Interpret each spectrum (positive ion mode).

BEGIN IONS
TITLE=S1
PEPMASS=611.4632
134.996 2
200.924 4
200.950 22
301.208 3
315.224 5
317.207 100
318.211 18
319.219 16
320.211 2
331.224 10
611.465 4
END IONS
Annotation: C37H64NaO5+; most likely C37H64O5 as [M+Na]+. No structure assigned. This scan alone may not settle the call. Retention 9.0 min.

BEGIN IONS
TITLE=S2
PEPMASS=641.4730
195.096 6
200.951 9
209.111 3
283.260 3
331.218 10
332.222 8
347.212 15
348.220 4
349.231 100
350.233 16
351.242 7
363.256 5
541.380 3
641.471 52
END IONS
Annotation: Ion formula probably C38H66NaO6+. Another ion of the same compound would help confirm this. Retention 9.1 min.
Peak assignments: 349.231: C19H34NaO4+ | 363.256: C22H35O4+ | 641.471: C38H66NaO6+ (precursor)

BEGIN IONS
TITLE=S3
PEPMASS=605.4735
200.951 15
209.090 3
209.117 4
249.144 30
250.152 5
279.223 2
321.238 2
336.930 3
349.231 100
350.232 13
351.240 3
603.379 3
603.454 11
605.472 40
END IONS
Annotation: Ion formula probably C35H66NaO6+. Retention 8.9 min.
Peak assignments: 209.117: C12H17O3+ | 249.144: C13H22NaO3+ | 349.231: C19H34NaO4+ | 605.472: C35H66NaO6+ (precursor)

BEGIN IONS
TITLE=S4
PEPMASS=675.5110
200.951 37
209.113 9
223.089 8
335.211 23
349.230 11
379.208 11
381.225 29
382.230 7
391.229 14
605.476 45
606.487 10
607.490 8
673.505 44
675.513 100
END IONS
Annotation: Ion formula probably C39H72NaO7+. Another ion of the same compound would help confirm this. Retention 9.1 min.

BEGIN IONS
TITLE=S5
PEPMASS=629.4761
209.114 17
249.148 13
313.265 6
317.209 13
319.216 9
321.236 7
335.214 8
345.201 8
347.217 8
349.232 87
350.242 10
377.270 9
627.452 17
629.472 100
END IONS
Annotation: Ion formula probably C37H66NaO6+. Retention 9.2 min.
Peak assignments: 209.114: C10H18NaO3+ | 249.148: C15H21O3+ | 345.201: C19H30NaO4+ | 347.217: C19H32NaO4+ | 349.232: C19H34NaO4+ | 377.270: C23H37O4+ | 629.472: C37H66NaO6+ (precursor)

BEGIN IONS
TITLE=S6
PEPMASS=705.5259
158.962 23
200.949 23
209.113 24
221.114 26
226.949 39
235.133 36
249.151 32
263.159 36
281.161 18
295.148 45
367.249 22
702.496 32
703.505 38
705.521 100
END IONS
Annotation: Ion formula probably C40H74NaO8+. Another ion of the same compound would help confirm this. Retention 8.8 min.

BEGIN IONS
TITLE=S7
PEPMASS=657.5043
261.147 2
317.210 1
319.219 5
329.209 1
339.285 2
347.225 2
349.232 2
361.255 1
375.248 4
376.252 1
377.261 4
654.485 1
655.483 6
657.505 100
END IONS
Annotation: Ion formula probably C39H70NaO6+. This scan alone may not settle the call. Retention 9.0 min.

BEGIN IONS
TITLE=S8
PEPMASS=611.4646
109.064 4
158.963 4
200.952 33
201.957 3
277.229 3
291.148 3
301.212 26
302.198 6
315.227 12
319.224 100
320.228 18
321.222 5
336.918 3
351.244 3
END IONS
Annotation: C37H64NaO5+; most likely C37H64O5 as [M+Na]+. No structure assigned. This scan alone may not settle the call. Retention 8.9 min.
Peak assignments: 109.064: C7H9O+ | 301.212: C18H30NaO2+ | 315.227: C19H32NaO2+ | 321.222: C23H29O+

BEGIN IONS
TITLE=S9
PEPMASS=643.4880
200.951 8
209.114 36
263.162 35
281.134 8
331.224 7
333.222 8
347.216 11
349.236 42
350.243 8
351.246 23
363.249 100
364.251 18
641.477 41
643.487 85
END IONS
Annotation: Formula candidates: C35H67N2O8+ (score 0.10, explains 91%). Retention 9.1 min.

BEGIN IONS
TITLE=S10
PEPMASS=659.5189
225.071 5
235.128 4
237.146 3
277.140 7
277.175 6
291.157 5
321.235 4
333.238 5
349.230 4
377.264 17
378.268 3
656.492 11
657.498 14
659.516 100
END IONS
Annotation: Ion formula probably C39H72NaO6+. This scan alone may not settle the call. Retention 9.2 min.
Peak assignments: 237.146: C12H22NaO3+ | 277.140: C14H22NaO4+ | 277.175: C15H26NaO3+ | 333.238: C19H34NaO3+ | 659.516: C39H72NaO6+ (precursor)

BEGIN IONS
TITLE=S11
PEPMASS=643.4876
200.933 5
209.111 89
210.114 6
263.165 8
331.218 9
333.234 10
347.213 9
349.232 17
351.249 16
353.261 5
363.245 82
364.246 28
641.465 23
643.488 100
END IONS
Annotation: Formula candidates: C35H67N2O8+ (score 0.10, explains 90%). Retention 9.2 min.

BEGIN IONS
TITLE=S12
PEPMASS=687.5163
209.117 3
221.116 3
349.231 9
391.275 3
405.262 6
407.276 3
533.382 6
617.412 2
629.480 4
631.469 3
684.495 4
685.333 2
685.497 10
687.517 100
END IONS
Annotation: Ion formula probably C40H72NaO7+. Another ion of the same compound would help confirm this. Retention 9.1 min.
Peak assignments: 349.231: C19H34NaO4+ | 687.517: C40H72NaO7+ (precursor)

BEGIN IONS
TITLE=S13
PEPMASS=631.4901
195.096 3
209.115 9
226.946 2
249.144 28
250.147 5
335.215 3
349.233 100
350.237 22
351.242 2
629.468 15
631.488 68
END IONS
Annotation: C37H68NaO6+; most likely C37H68O6 as [M+Na]+. No structure assigned. Likely class: Glycerolipids. This scan alone may not settle the call. Retention 8.9 min.
Peak assignments: 249.144: C13H22NaO3+ | 349.233: C19H34NaO4+ | 631.488: C37H68NaO6+ (precursor)

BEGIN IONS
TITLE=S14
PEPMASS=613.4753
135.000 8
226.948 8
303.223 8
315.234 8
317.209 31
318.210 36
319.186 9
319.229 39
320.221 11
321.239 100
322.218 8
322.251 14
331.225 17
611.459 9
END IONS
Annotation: Ion formula probably C37H66NaO5+. This scan alone may not settle the call. Retention 9.1 min.
Peak assignments: 315.234: C21H31O2+ | 319.186: C17H28NaO4+ | 319.229: C20H31O3+

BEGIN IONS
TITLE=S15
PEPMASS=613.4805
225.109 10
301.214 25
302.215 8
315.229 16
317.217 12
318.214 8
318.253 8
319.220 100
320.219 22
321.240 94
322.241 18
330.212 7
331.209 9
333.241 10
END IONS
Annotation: Ion formula probably C37H66NaO5+. This scan alone may not settle the call. Retention 9.1 min.

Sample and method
Source given for the study: animalia
Acquired on: maXis
Preparation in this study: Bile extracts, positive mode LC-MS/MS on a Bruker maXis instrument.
Method: positive mode LC-MS/MS, maXis
Material: bile
Data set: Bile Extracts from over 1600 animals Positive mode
Keywords: Bile Acids, Animals, Bile Salts
Accession: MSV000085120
